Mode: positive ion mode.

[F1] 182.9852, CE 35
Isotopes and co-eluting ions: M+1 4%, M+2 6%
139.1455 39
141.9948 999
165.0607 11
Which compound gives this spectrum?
Likely inorganic or metal-containing ion. This scan alone may not settle the call. Confidence 0.78. It comes off at 4.9 min.

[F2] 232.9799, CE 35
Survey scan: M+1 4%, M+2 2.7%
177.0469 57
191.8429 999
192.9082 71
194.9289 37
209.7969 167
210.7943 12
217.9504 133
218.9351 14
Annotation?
Likely inorganic or metal-containing ion. Confidence 0.65. It comes off at 4.6 min.

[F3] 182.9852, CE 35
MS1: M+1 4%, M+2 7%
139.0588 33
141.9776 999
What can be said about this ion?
Likely inorganic or metal-containing ion. This scan alone may not settle the call. Confidence 0.78. It comes off at 4.7 min.

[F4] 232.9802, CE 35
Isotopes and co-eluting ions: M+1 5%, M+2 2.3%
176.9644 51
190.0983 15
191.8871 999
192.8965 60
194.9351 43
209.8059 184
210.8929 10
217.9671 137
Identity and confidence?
Likely inorganic or metal-containing ion. This scan alone may not settle the call. Confidence 0.78. It comes off at 4.6 min.

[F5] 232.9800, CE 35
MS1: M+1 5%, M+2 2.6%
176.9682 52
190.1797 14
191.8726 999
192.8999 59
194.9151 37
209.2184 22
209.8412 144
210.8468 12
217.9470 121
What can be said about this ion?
Likely inorganic or metal-containing ion. Confidence 0.80. It comes off at 4.8 min.

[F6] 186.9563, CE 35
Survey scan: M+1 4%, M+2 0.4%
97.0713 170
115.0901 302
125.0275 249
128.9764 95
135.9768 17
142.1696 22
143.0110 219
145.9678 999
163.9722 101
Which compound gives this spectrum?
Likely inorganic or metal-containing ion. This scan alone may not settle the call. Confidence 0.78. It comes off at 5.0 min.

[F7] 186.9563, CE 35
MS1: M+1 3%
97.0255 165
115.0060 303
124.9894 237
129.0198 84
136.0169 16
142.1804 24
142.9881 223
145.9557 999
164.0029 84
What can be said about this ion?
Likely metal adduct ion. Confidence 0.66. It comes off at 4.7 min.

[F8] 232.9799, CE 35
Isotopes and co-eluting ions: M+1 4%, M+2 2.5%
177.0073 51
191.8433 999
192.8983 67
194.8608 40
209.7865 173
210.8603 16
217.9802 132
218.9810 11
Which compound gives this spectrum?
Likely inorganic or metal-containing ion. Confidence 0.80. It comes off at 4.6 min.

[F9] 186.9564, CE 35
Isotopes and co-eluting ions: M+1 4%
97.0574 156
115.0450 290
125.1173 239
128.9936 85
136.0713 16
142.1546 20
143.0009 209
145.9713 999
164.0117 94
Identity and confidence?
Likely inorganic or metal-containing ion. This scan alone may not settle the call. Confidence 0.78. It comes off at 4.7 min.

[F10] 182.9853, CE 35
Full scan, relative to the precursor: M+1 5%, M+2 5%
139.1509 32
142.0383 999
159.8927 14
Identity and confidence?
Likely inorganic or metal-containing ion. This scan alone may not settle the call. Confidence 0.78. It comes off at 4.8 min.

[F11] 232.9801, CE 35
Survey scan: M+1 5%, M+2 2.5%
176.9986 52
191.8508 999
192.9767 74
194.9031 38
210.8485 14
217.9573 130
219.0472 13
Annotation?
Likely inorganic or metal-containing ion. This scan alone may not settle the call. Confidence 0.78. It comes off at 4.7 min.

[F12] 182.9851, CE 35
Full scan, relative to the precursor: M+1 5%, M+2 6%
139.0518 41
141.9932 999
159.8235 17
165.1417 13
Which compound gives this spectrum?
Likely inorganic or metal-containing ion. This scan alone may not settle the call. Confidence 0.78. It comes off at 4.8 min.

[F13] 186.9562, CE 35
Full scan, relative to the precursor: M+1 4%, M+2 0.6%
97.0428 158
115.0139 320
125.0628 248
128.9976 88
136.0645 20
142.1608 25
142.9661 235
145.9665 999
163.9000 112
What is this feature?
Likely inorganic or metal-containing ion. This scan alone may not settle the call. Confidence 0.78. It comes off at 4.8 min.

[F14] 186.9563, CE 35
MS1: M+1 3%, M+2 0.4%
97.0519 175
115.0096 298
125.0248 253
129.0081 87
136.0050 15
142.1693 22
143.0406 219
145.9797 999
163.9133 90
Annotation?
Likely inorganic or metal-containing ion. This scan alone may not settle the call. Confidence 0.78. It comes off at 4.9 min.

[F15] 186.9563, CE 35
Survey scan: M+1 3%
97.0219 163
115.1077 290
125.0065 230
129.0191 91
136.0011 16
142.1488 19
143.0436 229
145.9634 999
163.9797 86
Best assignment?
Likely inorganic or metal-containing ion. This scan alone may not settle the call. Confidence 0.78. It comes off at 4.9 min.

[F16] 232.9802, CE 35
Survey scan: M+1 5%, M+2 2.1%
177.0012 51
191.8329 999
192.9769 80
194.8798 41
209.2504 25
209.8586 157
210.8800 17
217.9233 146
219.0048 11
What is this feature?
Likely inorganic or metal-containing ion. This scan alone may not settle the call. Confidence 0.78. It comes off at 4.7 min.

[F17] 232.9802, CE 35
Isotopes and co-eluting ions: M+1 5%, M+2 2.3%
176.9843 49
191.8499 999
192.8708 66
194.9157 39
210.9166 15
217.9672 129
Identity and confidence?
Likely inorganic or metal-containing ion. Confidence 0.80. It comes off at 4.8 min.

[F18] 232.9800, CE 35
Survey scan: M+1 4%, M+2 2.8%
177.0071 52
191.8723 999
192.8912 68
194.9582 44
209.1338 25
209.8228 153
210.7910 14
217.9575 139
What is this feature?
Likely inorganic or metal-containing ion. Confidence 0.80. It comes off at 4.9 min.

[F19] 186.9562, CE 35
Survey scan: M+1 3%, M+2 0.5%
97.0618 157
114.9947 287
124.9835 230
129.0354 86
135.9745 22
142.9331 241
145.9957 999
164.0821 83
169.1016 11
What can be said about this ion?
Likely inorganic or metal-containing ion. This scan alone may not settle the call. Confidence 0.78. It comes off at 4.8 min.

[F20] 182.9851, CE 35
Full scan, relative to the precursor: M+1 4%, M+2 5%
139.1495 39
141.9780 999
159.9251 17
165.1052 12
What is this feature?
Likely inorganic or metal-containing ion. Confidence 0.80. It comes off at 4.9 min.

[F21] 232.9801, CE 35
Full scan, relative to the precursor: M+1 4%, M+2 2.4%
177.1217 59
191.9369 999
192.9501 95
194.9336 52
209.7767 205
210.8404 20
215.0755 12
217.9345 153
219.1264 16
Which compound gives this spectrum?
Likely inorganic or metal-containing ion. Confidence 0.80. It comes off at 5.0 min.

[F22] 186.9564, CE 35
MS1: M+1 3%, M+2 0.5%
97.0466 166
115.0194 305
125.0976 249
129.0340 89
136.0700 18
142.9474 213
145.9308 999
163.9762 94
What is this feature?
Likely inorganic or metal-containing ion. This scan alone may not settle the call. Confidence 0.78. It comes off at 4.6 min.

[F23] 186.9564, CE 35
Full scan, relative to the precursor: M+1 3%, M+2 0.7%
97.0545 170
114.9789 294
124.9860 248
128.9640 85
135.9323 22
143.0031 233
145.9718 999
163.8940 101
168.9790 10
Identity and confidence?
Likely inorganic or metal-containing ion. Confidence 0.65. It comes off at 4.8 min.

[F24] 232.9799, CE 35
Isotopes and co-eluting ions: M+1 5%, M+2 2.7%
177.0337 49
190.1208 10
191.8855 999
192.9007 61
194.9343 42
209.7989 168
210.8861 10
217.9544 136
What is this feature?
Likely inorganic or metal-containing ion. This scan alone may not settle the call. Confidence 0.78. It comes off at 4.8 min.

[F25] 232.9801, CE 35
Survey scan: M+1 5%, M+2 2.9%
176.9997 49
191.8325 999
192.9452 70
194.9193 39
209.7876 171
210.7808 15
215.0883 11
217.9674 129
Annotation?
Likely inorganic or metal-containing ion. This scan alone may not settle the call. Confidence 0.78. It comes off at 4.9 min.

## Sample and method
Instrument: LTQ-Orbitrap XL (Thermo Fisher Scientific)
Run details: a blank or control run
Dataset: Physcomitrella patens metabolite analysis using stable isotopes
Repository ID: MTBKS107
